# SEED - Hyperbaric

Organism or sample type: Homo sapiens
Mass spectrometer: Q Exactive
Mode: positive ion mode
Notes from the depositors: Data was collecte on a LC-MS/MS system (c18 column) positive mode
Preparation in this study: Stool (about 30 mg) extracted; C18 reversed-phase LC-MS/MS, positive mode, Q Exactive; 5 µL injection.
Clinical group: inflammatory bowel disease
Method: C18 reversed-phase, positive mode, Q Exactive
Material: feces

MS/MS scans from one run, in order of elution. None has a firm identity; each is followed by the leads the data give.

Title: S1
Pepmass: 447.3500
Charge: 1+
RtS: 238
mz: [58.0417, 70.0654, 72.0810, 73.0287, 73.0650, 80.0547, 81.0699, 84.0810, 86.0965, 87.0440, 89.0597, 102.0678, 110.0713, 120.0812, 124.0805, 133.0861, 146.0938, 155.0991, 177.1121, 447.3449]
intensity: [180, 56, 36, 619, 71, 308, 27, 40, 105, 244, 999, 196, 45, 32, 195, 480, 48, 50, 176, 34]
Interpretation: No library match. No confident formula. Small ions: 133.0861 C6H13O3+, 89.0597 C4H9O2+, 87.0440 C4H7O2+, 86.0965 C5H12N+, 73.0650 C4H9O+, 73.0287 C3H5O2+, 70.0654 C4H8N+.

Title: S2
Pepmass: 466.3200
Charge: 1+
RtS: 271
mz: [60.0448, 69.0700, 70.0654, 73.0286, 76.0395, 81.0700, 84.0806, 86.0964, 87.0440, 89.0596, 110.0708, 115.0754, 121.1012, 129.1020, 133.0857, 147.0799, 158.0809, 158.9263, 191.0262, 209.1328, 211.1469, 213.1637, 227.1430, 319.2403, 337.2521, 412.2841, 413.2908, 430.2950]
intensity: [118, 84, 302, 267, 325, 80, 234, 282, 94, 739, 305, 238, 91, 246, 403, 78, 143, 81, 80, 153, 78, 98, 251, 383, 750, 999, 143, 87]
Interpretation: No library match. No confident formula. Small ions: 133.0857 C6H13O3+, 121.1012 C9H13+, 115.0754 C6H11O2+, 110.0708 C5H8N3+, 89.0596 C4H9O2+, 87.0440 C4H7O2+, 86.0964 C5H12N+, 84.0806 C5H10N+, 81.0700 C6H9+, 76.0395 C2H6NO2+, 73.0286 C3H5O2+, 70.0654 C4H8N+, 69.0700 C5H9+, 60.0448 C2H6NO+.

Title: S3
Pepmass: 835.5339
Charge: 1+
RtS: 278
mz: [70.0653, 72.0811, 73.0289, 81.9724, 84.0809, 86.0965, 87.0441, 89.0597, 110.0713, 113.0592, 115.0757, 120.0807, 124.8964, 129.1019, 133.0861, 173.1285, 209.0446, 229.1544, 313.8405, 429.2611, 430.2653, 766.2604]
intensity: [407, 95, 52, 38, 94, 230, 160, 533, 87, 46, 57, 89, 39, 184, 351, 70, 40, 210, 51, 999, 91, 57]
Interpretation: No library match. No confident formula. Small ions: 173.1285 C8H17N2O2+, 133.0861 C6H13O3+, 120.0807 C8H10N+, 115.0757 C6H11O2+, 110.0713 C5H8N3+, 89.0597 C4H9O2+, 87.0441 C4H7O2+, 86.0965 C5H12N+, 84.0809 C5H10N+, 73.0289 C3H5O2+, 72.0811 C4H10N+, 70.0653 C4H8N+.

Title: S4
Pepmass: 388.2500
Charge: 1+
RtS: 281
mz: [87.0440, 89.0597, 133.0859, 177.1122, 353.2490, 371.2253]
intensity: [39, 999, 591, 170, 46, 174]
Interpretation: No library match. Formula candidates: C20H38NO4S+ (score 0.26, explains 81%). Small ions: 133.0859 C6H13O3+, 89.0597 C4H9O2+.

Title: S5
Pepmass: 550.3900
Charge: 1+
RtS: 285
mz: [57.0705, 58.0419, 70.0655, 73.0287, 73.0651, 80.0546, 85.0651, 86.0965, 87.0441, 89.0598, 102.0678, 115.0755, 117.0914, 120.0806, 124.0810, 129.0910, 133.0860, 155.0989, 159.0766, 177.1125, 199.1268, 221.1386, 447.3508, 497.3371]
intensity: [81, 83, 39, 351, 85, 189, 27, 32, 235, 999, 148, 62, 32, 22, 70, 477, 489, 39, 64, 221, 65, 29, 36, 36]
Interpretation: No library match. No confident formula. Small ions: 159.0766 C6H11N2O3+, 133.0860 C6H13O3+, 129.0910 C7H13O2+, 115.0755 C6H11O2+, 89.0598 C4H9O2+, 87.0441 C4H7O2+, 73.0651 C4H9O+, 73.0287 C3H5O2+, 57.0705 C4H9+.

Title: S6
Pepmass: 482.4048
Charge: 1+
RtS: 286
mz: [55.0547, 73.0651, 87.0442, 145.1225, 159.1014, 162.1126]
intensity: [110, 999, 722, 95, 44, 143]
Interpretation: Best ion formula, uncertain: C25H56NO7+. The call may need more than this one scan.
Possible structures for C25H52O7 [M+NH4]+ (probability): CCCCCCCCCCCCCOCCOCCOCCOCCOCCOCCO, p=17%; CCCCCCCCCCCC(C)OCCOCCOCCOCCOCCOCCO (in silico), p=4%; something else, p=79%
Peaks: m/z 55.0547 C4H7+; m/z 73.0651 C4H9O+; m/z 87.0442 C4H7O2+; m/z 145.1225 C8H17O2+; m/z 159.1014 C8H15O3+; m/z 162.1126 C7H16NO3+

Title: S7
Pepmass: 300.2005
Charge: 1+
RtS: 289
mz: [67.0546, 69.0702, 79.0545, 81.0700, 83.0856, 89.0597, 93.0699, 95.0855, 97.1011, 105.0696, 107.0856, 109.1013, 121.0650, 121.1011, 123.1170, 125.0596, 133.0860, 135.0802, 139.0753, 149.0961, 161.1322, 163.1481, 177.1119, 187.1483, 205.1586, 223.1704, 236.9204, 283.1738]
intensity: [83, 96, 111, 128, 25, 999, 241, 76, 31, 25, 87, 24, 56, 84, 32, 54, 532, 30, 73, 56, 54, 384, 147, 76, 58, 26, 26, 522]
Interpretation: Best ion formula, uncertain: C16H30NO2S+. A better scan would help confirm this.
Peaks: m/z 67.0546 C5H7+; m/z 69.0702 C5H9+; m/z 79.0545 C6H7+; m/z 81.0700 C6H9+; m/z 93.0699 C7H9+; m/z 95.0855 C7H11+; m/z 107.0856 C8H11+; m/z 121.0650 C8H9O+; m/z 121.1011 C9H13+; m/z 125.0596 C7H9O2+; m/z 139.0753 C8H11O2+; m/z 149.0961 C10H13O+; m/z 161.1322 C12H17+; m/z 163.1481 C12H19+; m/z 187.1483 C14H19+; m/z 205.1586 C14H21O+; m/z 283.1738 C16H27O2S+

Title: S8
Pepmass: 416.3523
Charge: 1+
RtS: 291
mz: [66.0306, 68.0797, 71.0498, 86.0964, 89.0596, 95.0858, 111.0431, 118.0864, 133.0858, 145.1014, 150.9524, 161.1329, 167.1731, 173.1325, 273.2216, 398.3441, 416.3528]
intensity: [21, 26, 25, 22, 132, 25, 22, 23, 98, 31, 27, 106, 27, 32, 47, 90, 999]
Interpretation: Likely formula C27H45NO2 ([M+H]+, ion C27H46NO2+). Likely class: Steroids and steroid derivatives.
Possible structures for C27H45NO2 [M+H]+ (probability): Tomatidine, CC1CCC2(NC1)OC1CC3C4CCC5CC(O)CCC5(C)C4CCC3(C)C1C2C, p=33%; Teinemine, CC1CCC(C(C)C2C(O)CC3C4CC=C5CC(O)CCC5(C)C4CCC32C)NC1, p=12%; CC1CCC(C(C)C2C(O)CC3C4CCC5=CC(O)CCC5(C)C4CCC32C)NC1, p=9%; Stenophylline B, CC1CCC(C(C)(O)C2CCC3C4CC=C5CC(O)CCC5(C)C4CCC32C)NC1, p=4%; something else, p=42%
Peaks: m/z 71.0498 C4H7O+; m/z 86.0964 C5H12N+; m/z 95.0858 C7H11+; m/z 111.0431 C6H7O2+; m/z 118.0864 C5H12NO2+; m/z 145.1014 C11H13+; m/z 161.1329 C12H17+; m/z 173.1325 C13H17+; m/z 273.2216 C19H29O+; m/z 416.3528 C27H46NO2+ precursor

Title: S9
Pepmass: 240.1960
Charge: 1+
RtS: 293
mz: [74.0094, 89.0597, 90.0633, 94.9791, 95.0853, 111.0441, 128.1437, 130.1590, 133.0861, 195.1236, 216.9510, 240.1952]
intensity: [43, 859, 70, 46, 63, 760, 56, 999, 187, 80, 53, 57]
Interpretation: Likely formula C14H25NO2 ([M+H]+, ion C14H26NO2+).
Possible structures for C14H25NO2 [M+H]+ (probability): [5-[(octylamino)methyl]furan-2-yl]methanol, CCCCCCCCNCc1ccc(CO)o1, p=45%; [5-[(dibutylamino)methyl]furan-2-yl]methanol, CCCCN(CCCC)Cc1ccc(CO)o1, p=24%; [5-[[bis(2-methylpropyl)amino]methyl]furan-2-yl]methanol, CC(C)CN(Cc1ccc(CO)o1)CC(C)C, p=4%; something else, p=27%
Peaks: m/z 95.0853 C7H11+; m/z 111.0441 C6H7O2+; m/z 128.1437 C8H18N+; m/z 130.1590 C8H20N+; m/z 240.1952 C14H26NO2+ precursor

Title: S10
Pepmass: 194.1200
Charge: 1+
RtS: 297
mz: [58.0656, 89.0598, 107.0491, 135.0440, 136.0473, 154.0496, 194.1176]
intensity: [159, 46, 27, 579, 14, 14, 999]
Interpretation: Likely formula C11H15NO2 ([M+H]+, ion C11H16NO2+).
Possible structures for C11H15NO2 [M+H]+ (probability): Butyl 4-aminobenzoate, CCCCOC(=O)c1ccc(N)cc1, p=20%; pentyl pyridine-4-carboxylate, CCCCCOC(=O)c1ccncc1, p=4%; something else, p=76%
Peaks: m/z 58.0656 C3H8N+; m/z 107.0491 C7H7O+; m/z 135.0440 C8H7O2+; m/z 194.1176 C11H16NO2+ precursor

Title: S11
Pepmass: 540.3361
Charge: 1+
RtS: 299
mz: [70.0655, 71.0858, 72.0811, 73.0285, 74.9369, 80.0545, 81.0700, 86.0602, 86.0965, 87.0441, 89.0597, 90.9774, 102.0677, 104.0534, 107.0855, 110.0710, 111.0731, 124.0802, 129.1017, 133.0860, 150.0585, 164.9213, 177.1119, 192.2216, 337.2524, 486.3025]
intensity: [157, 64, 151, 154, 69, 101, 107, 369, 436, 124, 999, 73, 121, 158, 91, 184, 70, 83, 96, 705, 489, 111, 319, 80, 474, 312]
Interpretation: Likely formula C29H49NO6S ([M+H]+, ion C29H50NO6S+). A better scan would help confirm this.
Peaks: m/z 70.0655 C4H8N+; m/z 71.0858 C5H11+; m/z 72.0811 C4H10N+; m/z 73.0285 C3H5O2+; m/z 81.0700 C6H9+; m/z 86.0602 C4H8NO+; m/z 86.0965 C5H12N+; m/z 87.0441 C4H7O2+; m/z 104.0534 C4H10NS+; m/z 107.0855 C8H11+; m/z 150.0585 C5H12NO2S+; m/z 486.3025 C29H44NO3S+

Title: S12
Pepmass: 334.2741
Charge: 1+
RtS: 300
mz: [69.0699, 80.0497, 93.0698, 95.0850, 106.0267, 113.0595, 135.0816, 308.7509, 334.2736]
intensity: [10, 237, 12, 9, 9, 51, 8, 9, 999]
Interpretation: Tentatively 16-pyridin-1-ium-1-ylhexadecanoic acid, O=C(O)CCCCCCCCCCCCCCC[n+]1ccccc1 or a related isomer (C21H36NO2, [M]+).
Possible structures for C21H36NO2 [M]+ (probability): 16-pyridin-1-ium-1-ylhexadecanoic acid, O=C(O)CCCCCCCCCCCCCCC[n+]1ccccc1, p=61%; something else, p=39%
Peaks: m/z 69.0699 C5H9+; m/z 80.0497 C5H6N+; m/z 93.0698 C7H9+; m/z 113.0595 C6H9O2+; m/z 334.2736 C21H36NO2+ precursor

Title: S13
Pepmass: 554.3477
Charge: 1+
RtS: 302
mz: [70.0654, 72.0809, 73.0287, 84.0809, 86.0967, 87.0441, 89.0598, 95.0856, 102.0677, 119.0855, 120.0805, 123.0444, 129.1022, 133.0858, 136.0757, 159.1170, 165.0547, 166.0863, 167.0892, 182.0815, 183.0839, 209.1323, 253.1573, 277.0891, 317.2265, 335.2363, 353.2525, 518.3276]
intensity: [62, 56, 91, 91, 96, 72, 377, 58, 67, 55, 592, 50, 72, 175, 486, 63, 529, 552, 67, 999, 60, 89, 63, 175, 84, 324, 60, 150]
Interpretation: Best ion formula, uncertain: C33H48NO6+.
Peaks: m/z 70.0654 C4H8N+; m/z 72.0809 C4H10N+; m/z 73.0287 C3H5O2+; m/z 84.0809 C5H10N+; m/z 86.0967 C5H12N+; m/z 87.0441 C4H7O2+; m/z 95.0856 C7H11+; m/z 119.0855 C9H11+; m/z 120.0805 C8H10N+; m/z 123.0444 C7H7O2+; m/z 136.0757 C8H10NO+; m/z 159.1170 C12H15+; m/z 165.0547 C9H9O3+; m/z 166.0863 C9H12NO2+; m/z 182.0815 C9H12NO3+; m/z 209.1323 C16H17+; m/z 277.0891 C21H11N+•; m/z 317.2265 C24H29+; m/z 335.2363 C24H31O+; m/z 518.3276 C33H44NO4+

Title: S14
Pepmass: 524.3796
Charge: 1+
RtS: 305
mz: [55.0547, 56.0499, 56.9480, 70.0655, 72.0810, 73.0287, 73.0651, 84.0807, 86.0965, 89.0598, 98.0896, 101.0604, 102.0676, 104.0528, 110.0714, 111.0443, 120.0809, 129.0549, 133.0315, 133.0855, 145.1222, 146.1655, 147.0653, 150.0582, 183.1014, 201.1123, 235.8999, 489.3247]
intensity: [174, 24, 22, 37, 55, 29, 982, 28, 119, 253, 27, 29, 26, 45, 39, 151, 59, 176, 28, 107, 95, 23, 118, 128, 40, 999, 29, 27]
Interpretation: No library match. Formula candidates: C26H54NO9+ (score 0.75, explains 87%). Under C26H54NO9+: peaks explained: 201.1123 C10H17O4+, 183.1014 C10H15O3+, 147.0653 C6H11O4+, 145.1222 C8H17O2+, 133.0855 C6H13O3+, 129.0549 C6H9O3+, 111.0443 C6H7O2+, 89.0598 C4H9O2+, 73.0651 C4H9O+, 55.0547 C4H7+.

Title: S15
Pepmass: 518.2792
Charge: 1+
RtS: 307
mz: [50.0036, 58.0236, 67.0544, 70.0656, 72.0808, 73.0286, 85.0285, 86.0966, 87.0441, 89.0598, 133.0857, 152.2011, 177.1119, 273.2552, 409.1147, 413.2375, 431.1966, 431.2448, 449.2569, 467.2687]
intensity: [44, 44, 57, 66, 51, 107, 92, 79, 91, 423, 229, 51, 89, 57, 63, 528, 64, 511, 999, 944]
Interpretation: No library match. Formula candidates: C25H44NO8S+ (score 0.14, explains 86%). Small ions: 89.0598 C4H9O2+, 87.0441 C4H7O2+, 86.0966 C5H12N+, 85.0285 C4H5O2+, 73.0286 C3H5O2+, 72.0808 C4H10N+, 70.0656 C4H8N+, 67.0544 C5H7+.
